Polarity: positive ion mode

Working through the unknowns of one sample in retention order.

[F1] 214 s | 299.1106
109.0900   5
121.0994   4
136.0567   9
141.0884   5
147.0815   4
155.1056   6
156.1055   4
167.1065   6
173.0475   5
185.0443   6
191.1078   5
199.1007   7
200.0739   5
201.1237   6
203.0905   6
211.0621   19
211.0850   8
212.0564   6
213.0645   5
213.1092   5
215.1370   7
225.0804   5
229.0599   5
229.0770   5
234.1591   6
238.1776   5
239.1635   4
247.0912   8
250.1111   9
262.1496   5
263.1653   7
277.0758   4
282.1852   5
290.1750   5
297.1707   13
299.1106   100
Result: Best ion formula, uncertain: C12H20NaO7+. This scan alone may not settle the call.

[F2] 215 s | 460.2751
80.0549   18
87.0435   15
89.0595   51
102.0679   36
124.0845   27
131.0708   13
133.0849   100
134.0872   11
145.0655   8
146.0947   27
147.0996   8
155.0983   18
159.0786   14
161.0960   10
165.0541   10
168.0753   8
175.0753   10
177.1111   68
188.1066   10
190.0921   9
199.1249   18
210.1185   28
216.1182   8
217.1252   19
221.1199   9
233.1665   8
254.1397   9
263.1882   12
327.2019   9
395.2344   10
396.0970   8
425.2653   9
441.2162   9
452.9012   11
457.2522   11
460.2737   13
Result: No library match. No confident formula. Low-mass fragments fit 89.0595 C4H9O2+, 87.0435 C4H7O2+.

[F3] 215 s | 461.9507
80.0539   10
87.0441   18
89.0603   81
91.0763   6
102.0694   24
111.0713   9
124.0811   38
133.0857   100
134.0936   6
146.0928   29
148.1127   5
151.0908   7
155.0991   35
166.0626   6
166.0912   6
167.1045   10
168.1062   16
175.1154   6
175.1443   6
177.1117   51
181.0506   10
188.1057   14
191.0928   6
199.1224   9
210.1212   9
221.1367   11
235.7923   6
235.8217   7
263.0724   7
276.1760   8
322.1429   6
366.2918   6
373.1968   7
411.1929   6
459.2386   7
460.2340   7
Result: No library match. No confident formula. Low-mass fragments fit 89.0603 C4H9O2+, 87.0441 C4H7O2+.

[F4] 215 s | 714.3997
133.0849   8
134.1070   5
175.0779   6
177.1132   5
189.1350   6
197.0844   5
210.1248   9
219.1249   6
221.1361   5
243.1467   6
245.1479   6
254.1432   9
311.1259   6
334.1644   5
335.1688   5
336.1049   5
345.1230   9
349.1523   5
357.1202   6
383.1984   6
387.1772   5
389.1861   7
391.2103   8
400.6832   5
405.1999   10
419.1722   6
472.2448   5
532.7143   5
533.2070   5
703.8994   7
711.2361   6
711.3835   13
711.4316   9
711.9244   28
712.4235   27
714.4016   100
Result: Best ion formula, uncertain: C34H61NNaO13+. Another ion of the same compound would help confirm this.

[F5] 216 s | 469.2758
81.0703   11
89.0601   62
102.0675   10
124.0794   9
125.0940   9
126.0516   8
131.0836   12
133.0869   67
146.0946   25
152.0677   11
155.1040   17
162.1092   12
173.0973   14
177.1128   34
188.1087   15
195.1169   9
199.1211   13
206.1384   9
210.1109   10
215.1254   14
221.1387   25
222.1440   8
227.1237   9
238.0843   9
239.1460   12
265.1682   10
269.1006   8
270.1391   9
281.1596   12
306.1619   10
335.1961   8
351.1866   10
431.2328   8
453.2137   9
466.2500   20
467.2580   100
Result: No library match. No confident formula. Low-mass fragments fit 89.0601 C4H9O2+, 81.0703 C6H9+.

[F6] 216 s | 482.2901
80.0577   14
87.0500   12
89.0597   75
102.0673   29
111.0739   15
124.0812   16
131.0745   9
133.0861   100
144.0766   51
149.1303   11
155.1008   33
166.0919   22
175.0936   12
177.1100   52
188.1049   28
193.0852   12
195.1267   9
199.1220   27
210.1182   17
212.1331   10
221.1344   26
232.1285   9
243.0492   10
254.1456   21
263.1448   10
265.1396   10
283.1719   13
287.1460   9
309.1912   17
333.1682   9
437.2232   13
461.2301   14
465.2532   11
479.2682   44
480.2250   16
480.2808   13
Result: Best ion formula, uncertain: C29H40NO5+.

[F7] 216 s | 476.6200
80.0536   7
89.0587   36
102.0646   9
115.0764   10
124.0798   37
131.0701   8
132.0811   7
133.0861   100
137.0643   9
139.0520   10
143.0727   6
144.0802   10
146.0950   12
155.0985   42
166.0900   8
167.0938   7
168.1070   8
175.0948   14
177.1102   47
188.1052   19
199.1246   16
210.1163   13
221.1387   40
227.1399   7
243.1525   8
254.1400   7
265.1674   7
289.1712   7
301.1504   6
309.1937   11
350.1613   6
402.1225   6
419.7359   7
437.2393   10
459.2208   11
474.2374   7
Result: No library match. No confident formula. Low-mass fragments fit 144.0802 C10H10N+, 132.0811 C9H10N+, 131.0701 C6H11O3+.

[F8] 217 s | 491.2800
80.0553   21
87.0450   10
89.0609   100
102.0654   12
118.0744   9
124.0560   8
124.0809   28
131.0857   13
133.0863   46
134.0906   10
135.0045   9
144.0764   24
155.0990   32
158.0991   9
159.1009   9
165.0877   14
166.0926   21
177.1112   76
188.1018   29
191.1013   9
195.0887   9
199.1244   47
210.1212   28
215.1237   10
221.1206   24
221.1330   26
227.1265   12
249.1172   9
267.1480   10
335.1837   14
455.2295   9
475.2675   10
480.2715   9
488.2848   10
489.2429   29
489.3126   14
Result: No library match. No confident formula. Low-mass fragments fit 144.0764 C5H10N3O2+, 131.0857 C10H11+, 102.0654 C3H8N3O+.

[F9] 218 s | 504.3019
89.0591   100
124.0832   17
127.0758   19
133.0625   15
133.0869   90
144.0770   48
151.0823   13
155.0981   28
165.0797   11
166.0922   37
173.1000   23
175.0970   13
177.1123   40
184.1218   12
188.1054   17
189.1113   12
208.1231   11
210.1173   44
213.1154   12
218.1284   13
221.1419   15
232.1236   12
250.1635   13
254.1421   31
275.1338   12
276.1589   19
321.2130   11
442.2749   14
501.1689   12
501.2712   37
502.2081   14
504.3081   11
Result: Ion formula C21H46NO12+; adduct and structure open. This scan alone may not settle the call.

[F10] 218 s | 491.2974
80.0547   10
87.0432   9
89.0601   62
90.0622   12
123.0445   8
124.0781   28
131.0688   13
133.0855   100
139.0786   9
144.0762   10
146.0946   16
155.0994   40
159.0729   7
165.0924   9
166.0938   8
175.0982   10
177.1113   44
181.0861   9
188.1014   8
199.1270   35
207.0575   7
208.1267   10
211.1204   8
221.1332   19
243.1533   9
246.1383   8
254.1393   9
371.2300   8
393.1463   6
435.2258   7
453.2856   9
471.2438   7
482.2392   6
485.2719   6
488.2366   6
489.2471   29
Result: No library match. No confident formula. Low-mass fragments fit 144.0762 C5H10N3O2+, 123.0445 C7H7O2+, 89.0601 C4H9O2+, 87.0432 C4H7O2+.

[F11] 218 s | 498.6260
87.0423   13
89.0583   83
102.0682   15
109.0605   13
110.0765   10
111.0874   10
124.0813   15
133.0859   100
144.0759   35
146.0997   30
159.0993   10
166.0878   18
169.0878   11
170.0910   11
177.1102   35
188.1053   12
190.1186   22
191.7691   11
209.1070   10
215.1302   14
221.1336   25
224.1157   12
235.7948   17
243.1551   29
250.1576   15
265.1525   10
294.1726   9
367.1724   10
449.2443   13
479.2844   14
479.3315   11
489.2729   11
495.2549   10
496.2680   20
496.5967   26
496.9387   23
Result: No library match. No confident formula. Low-mass fragments fit 144.0759 C5H10N3O2+.

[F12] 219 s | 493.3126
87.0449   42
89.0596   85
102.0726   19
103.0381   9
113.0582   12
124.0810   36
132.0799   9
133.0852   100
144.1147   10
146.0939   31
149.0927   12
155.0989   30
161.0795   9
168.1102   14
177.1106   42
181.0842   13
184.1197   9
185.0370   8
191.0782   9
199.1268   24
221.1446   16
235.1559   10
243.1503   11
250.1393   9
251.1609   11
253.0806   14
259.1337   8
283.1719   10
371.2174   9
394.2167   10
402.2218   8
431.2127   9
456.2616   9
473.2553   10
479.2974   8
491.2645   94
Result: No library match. No confident formula. Low-mass fragments fit 132.0799 C9H10N+, 103.0381 C4H7O3+, 89.0596 C4H9O2+.

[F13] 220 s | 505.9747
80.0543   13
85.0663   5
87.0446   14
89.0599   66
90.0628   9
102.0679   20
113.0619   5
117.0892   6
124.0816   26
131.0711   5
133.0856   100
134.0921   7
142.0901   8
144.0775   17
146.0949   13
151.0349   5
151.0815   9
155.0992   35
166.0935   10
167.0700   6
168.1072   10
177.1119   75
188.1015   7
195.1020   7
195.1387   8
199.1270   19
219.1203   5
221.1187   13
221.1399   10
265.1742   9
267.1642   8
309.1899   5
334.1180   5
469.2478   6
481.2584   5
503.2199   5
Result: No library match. No confident formula. Low-mass fragments fit 89.0599 C4H9O2+, 87.0446 C4H7O2+.

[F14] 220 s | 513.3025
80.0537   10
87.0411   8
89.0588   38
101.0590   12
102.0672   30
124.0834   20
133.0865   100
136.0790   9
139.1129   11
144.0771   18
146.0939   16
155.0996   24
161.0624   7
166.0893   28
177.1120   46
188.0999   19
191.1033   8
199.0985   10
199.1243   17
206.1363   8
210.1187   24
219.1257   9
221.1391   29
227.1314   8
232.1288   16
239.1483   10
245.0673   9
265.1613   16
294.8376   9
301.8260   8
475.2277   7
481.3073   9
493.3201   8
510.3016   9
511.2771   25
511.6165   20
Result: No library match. No confident formula. Low-mass fragments fit 89.0588 C4H9O2+.

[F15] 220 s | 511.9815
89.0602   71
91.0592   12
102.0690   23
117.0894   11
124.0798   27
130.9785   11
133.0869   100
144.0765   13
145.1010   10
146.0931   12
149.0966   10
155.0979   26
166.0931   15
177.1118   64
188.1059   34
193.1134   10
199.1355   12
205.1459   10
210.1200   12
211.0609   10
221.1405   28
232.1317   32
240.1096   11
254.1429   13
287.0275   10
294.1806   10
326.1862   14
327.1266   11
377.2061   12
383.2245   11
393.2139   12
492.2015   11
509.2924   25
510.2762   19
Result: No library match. No confident formula. Low-mass fragments fit 145.1010 C11H13+, 144.0765 C5H10N3O2+, 89.0602 C4H9O2+.

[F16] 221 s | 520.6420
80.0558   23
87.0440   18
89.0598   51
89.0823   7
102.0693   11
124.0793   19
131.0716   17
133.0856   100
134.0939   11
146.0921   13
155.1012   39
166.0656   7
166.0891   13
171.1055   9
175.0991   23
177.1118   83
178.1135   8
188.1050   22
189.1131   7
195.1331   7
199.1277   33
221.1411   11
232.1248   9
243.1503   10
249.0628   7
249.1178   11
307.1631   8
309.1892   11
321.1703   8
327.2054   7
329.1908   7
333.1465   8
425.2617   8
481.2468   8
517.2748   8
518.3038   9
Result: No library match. No confident formula. Low-mass fragments fit 166.0656 C12H8N+, 146.0921 C5H12N3O2+, 89.0598 C4H9O2+, 87.0440 C4H7O2+.
